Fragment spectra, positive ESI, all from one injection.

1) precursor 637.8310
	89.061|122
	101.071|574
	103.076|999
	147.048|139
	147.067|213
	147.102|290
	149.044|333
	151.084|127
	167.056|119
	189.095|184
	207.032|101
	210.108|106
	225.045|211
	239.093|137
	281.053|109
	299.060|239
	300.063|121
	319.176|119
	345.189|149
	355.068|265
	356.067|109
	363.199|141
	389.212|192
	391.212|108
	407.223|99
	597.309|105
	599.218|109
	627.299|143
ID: Small ions: 101.071 C4H9N2O+, 89.061 C4H9O2+. Formula: undetermined. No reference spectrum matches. Elutes at 9.5 min.

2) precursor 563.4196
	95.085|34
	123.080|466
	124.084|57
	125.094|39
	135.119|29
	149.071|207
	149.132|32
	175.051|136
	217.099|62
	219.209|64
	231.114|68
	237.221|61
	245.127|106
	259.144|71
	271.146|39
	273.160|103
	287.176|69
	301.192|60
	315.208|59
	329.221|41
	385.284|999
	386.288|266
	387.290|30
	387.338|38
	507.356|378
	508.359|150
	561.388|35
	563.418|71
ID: Mass differences fit C4H8 to 507.356. Formula candidates: C36H55N2O3+ (score 0.19, explains 91%). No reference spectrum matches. Elutes at 9.6 min.

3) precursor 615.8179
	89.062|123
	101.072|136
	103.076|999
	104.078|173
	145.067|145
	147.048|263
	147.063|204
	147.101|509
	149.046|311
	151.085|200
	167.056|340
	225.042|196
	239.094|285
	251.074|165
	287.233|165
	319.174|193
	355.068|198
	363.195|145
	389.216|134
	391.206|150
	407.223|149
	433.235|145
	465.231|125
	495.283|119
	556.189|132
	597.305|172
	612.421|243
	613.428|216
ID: Reads as siloxane background ion. A better scan would help confirm this. Elutes at 9.6 min.

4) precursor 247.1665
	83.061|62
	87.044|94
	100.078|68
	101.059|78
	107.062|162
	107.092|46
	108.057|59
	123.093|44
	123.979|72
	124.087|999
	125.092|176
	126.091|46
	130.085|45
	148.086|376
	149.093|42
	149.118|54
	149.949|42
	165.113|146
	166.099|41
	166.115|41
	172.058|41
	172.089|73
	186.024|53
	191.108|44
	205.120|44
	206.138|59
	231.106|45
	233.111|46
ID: Best ion formula, uncertain: C12H19N6+. Elutes at 9.7 min.
Peak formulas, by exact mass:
  205.120: C9H13N6+ (loss of C3H6)
  172.089: C10H10N3+ (loss of C2H9N3)
  165.113: C8H13N4+ (loss of C4H6N2)
  148.086: C8H10N3+ (loss of C4H9N3)
  124.087: C6H10N3+
  123.093: C7H11N2+
  108.057: C5H6N3+
  107.062: C6H7N2+
  83.061: C4H7N2+

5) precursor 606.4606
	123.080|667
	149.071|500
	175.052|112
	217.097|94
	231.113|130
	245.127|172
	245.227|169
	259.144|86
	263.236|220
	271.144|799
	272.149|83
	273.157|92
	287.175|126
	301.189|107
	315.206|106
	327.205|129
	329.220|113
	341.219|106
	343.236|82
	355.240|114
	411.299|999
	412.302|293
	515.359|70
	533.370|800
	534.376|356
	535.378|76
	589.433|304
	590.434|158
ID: Mass differences fit NH3 to 589.433. Formula candidates: C38H60N3O3+ (score 0.30, explains 100%). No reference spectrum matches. Elutes at 9.7 min.

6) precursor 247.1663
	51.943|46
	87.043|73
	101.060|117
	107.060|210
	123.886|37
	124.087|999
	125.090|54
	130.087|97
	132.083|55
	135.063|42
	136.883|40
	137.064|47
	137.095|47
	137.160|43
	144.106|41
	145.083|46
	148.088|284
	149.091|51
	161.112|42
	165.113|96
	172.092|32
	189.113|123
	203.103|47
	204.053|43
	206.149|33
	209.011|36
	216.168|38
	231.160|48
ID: The ion at 124.087 would be the monomer if this is a proton-bound dimer. Formula candidates: C11H23N2O4+ (score 0.61, explains 68%); C16H23O2+ (score 0.17, explains 38%). If C11H23N2O4+: fragments: 203.103 C8H15N2O4+, 189.113 C9H17O4+, 165.113 C7H17O4+, 137.095 C9H13O+, 130.087 C6H12NO2+, 107.060 C6H7N2+, 101.060 C5H9O2+, 87.043 C4H7O2+. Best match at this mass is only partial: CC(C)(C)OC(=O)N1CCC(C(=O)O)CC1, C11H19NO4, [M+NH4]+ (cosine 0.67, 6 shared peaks). Elutes at 9.7 min.

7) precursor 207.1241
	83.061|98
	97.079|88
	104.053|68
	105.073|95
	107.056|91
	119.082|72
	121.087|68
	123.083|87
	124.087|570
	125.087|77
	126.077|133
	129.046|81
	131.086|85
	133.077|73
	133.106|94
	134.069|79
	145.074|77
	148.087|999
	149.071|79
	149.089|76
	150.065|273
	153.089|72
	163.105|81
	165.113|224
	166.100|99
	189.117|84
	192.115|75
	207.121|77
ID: Best ion formula, uncertain: C10H15N4O+. A better scan would help confirm this. Elutes at 9.8 min.
Peak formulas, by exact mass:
  165.113: C8H13N4+ (loss of C2H2O)
  150.065: C7H8N3O+ (loss of C3H7N)
  149.071: C8H9N2O+ (loss of C2H6N2)
  148.087: C8H10N3+ (loss of C2H5NO)
  133.077: C8H9N2+ (loss of C2H6N2O)
  129.046: C8H5N2+ (loss of C2H10N2O)
  124.087: C6H10N3+ (loss of C4H5NO)
  83.061: C4H7N2+

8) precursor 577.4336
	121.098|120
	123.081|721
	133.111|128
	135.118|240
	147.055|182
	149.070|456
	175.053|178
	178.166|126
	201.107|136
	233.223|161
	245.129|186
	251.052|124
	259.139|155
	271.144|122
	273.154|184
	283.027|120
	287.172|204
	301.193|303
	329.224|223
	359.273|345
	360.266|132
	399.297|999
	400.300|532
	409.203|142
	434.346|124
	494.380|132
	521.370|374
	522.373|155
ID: Mass differences fit C4H8 to 521.370. Small ions: 135.118 C10H15+. Formula: undetermined. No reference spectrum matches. Elutes at 9.9 min.

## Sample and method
Mass spectrometer: maXis
Study design: Background analysis of catchall buccal swabs, run without human sample material, to characterise chemical background from the swab itself. Swab extracts and zero-volume injections were analysed by positive-mode LC-MS/MS.
Run type: blank
Method: C18 reversed phase, positive mode, LC-MS/MS, maXis Impact
Data set: Swab background analysis of catchall buccal swabs
Tags: Swab background
Repository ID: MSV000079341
